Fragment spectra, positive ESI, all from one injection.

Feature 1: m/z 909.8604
    553.581 | 3
    577.601 | 4
    578.616 | 11
    579.625 | 23
    580.624 | 19
    581.621 | 14
    582.624 | 6
    605.619 | 10
    606.673 | 50
    607.653 | 100 "C40H83N2O+"
    608.636 | 89 "C40H82NO2+"
    609.619 | 35 "C40H81O3+"
    610.635 | 28
    627.634 | 2
    634.688 | 11 "C43H88NO+"
    635.666 | 22
    636.654 | 18
    891.960 | 3
    892.911 | 13
ID: Ion formula probably C56H113N2O6+. Another ion of the same compound would help confirm this. Eluted at 72.5 min.

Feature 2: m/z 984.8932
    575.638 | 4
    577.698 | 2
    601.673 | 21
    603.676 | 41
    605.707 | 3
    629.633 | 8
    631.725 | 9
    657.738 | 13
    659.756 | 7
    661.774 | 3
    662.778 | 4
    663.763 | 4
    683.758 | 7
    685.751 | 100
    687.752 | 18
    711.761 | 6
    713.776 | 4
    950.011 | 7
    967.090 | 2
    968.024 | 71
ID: Ion formula probably C63H118NO6+. This scan alone may not settle the call. Eluted at 72.6 min.

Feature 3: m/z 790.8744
    520.583 | 1 "C36H74N+"
    534.598 | 10 "C37H76N+"
    535.601 | 4
    538.593 | 1 "C36H76NO+"
    562.630 | 1 "C39H80N+"
    772.865 | 4 "C54H110N+ (loss of H2O)"
    773.869 | 2
    790.875 | 100 "C54H112NO+ (precursor)"
ID: [M+H]+ of C54H111NO; a weak lead is N,N-dioctadecyloctadecan-1-amine oxide, CCCCCCCCCCCCCCCCCC[N+]([O-])(CCCCCCCCCCCCCCCCCC)CCCCCCCCCCCCCCCCCC or something close to it. Eluted at 72.6 min.
Possible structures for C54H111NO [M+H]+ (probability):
- 0.60 N,N-dioctadecyloctadecan-1-amine oxide, CCCCCCCCCCCCCCCCCC[N+]([O-])(CCCCCCCCCCCCCCCCCC)CCCCCCCCCCCCCCCCCC
- 0.40 not listed

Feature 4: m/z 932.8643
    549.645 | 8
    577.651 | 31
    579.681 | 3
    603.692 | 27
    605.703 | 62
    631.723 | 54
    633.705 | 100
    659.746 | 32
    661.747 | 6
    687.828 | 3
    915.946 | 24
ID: Ion formula probably C59H114NO6+. Eluted at 72.6 min.

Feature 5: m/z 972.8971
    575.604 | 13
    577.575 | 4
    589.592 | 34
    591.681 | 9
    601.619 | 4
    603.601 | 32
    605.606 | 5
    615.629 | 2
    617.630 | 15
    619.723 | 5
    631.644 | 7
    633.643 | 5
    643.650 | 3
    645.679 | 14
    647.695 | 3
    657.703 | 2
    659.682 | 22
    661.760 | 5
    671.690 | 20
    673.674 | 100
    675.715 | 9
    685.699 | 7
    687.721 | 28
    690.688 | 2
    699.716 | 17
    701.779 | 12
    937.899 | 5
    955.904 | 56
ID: Ion formula probably C62H118NO6+. Eluted at 72.9 min.

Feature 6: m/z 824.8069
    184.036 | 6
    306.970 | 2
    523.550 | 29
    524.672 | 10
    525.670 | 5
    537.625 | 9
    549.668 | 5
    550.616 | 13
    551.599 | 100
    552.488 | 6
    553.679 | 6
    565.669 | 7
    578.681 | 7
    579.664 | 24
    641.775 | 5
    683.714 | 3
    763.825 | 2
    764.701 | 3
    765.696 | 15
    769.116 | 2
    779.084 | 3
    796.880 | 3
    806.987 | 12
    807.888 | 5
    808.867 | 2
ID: Ion formula probably C52H106NO5+. This scan alone may not settle the call. Eluted at 72.8 min.

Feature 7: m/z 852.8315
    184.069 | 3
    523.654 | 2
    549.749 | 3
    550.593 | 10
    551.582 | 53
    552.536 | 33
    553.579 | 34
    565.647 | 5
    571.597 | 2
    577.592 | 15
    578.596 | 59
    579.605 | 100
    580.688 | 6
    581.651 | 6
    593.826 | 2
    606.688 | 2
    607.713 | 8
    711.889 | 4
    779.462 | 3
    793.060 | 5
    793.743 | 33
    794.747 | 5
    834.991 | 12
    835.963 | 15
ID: Ion formula probably C54H108NO5+. The selected precursor is its M+2 isotope peak. Eluted at 72.8 min.

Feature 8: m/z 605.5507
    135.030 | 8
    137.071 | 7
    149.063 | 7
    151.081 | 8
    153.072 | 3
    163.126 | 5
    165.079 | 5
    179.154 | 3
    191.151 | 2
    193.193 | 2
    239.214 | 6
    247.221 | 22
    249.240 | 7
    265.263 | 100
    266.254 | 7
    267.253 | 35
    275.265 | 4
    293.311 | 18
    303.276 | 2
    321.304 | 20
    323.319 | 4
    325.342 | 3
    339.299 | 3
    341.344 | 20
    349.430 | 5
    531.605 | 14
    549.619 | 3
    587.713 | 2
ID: Ion formula probably C39H73O4+. Eluted at 72.5 min.

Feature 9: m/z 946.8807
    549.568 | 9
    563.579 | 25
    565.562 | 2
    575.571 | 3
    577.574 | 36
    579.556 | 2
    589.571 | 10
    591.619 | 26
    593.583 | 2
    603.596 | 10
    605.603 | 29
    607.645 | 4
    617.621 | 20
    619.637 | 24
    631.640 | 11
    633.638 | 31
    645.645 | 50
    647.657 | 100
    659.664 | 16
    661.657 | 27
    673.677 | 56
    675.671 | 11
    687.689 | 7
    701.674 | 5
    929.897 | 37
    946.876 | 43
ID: Ion formula probably C60H116NO6+. Eluted at 72.9 min.

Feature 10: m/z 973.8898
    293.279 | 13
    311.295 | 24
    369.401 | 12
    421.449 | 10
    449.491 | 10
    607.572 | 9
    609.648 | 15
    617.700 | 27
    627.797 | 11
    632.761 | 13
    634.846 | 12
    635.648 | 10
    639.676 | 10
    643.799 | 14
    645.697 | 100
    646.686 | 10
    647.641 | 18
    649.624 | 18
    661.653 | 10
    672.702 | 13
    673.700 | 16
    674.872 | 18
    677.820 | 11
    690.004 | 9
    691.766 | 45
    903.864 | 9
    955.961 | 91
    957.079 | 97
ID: Ion formula probably C61H117N2O6+. Another ion of the same compound would help confirm this. Eluted at 72.6 min.

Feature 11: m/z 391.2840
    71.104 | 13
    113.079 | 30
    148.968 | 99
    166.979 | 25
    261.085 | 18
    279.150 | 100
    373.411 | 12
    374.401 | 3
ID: Ion formula probably C24H39O4+. This scan alone may not settle the call. Much of the strong signal is not assigned to this ion. Eluted at 72.8 min.

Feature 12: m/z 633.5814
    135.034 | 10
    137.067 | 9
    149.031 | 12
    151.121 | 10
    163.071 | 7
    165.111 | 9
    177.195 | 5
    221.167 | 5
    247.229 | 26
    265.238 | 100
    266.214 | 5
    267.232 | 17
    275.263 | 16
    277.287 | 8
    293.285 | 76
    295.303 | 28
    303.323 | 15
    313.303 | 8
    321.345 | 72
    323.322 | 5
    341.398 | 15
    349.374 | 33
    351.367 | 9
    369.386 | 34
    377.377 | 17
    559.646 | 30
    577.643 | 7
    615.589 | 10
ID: Ion formula probably C41H77O4+. This scan alone may not settle the call. Eluted at 72.6 min.

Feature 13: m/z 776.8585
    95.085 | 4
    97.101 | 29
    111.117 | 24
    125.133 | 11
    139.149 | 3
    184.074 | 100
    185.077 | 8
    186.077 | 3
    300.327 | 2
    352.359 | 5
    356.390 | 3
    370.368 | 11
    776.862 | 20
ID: Small ions: 125.133 C9H17+, 111.117 C8H15+, 97.101 C7H13+. Formula: undetermined. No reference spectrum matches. Eluted at 72.8 min.

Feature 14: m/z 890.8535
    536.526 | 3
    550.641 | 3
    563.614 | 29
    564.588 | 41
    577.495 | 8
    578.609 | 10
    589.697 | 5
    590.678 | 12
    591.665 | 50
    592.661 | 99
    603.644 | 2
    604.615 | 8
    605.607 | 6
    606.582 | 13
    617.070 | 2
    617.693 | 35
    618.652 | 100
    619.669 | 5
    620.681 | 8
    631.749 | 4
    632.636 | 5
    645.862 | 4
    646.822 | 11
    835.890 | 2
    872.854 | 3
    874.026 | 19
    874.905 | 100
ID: Ion formula probably C57H112NO5+. This scan alone may not settle the call. Eluted at 72.9 min.

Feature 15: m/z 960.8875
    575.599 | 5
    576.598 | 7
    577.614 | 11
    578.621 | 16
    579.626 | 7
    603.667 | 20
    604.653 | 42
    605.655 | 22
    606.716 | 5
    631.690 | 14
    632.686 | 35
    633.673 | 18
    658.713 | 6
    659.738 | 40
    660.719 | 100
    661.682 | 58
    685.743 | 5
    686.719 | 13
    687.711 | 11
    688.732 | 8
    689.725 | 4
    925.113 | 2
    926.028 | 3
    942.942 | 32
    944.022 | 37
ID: Ion formula probably C61H116NO6+. The selected precursor is its M+2 isotope peak. Eluted at 72.5 min.

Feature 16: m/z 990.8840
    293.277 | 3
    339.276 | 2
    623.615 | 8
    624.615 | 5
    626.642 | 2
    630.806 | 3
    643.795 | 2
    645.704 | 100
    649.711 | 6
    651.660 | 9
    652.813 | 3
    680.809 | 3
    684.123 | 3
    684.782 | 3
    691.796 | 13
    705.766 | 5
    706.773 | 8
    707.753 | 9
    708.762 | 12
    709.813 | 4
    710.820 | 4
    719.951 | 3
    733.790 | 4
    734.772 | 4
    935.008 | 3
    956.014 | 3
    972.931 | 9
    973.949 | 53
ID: Ion formula probably C65H116NO5+. This scan alone may not settle the call. Eluted at 72.7 min.

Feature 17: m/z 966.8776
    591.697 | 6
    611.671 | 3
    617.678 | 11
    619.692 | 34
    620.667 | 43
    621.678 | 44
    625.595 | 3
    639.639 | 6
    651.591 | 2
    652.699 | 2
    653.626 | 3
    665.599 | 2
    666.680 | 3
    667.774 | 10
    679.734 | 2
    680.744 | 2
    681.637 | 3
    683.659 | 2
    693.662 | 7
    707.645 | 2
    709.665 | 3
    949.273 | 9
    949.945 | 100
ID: Ion formula probably C63H114NO5+. The selected precursor is its M+2 isotope peak. Eluted at 72.7 min.

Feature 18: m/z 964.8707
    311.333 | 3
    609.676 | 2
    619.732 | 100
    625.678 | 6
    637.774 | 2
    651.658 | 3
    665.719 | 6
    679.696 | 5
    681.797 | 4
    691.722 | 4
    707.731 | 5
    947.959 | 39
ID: Ion formula probably C63H114NO5+. This scan alone may not settle the call. Eluted at 72.7 min.

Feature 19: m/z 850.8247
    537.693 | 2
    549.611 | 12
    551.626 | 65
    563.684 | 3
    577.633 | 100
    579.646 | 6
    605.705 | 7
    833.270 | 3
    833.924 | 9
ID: Ion formula probably C54H108NO5+. This scan alone may not settle the call. Eluted at 72.7 min.

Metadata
Species: Homo sapiens
Instrument: LTQ Orbitrap Velos
Study design: Human Calu-3 2B4 lung cells were mock-treated or infected with MERS-CoV variants (icMERS, RFP-reporter, and deletion mutants delta16, delta35, delta4b) and sampled over a time course. Lipid extracts were analysed to study the host lipidome response to infection.
Time: 0 hours
Treatment: icMERS-CoV infection
Material: Calu-3 2B4 cells
Method: lipidomics, positive mode
Study: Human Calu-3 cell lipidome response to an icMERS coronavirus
